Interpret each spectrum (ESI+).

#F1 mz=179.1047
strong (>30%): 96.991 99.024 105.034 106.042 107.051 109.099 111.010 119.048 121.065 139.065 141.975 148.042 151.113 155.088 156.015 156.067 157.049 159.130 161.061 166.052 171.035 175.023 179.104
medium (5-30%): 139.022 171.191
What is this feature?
Composition C9H16NaO2+; not identified further. This ion alone may not settle the call. Some main peaks are unassigned, so the spectrum may be mixed. Observed at 4.6 min.

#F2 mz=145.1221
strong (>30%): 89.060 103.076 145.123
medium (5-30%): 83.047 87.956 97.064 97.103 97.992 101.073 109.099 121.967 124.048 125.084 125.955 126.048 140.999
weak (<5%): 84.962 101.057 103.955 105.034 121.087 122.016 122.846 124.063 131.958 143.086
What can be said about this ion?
Ion formula probably C8H17O2+. Observed at 4.7 min.

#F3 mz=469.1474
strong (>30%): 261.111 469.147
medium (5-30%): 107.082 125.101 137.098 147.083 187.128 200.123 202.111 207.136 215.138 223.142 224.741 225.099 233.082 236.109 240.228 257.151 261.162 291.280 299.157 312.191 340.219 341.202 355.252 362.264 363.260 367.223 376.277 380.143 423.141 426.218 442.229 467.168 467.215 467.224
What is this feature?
Losses from the precursor: CH2O2 to 423.141. Low-mass fragments fit 137.098 C9H13O+. No confident formula. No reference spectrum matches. Observed at 4.7 min.

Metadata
Species: Homo sapiens
Acquired on: maXis (Bruker Daltonics maXis series)
Preparation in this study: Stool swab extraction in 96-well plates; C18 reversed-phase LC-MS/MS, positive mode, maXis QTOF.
This injection: material: human stool
Project: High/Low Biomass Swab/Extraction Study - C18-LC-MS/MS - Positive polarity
Keywords: HighBiomass, LowBiomass
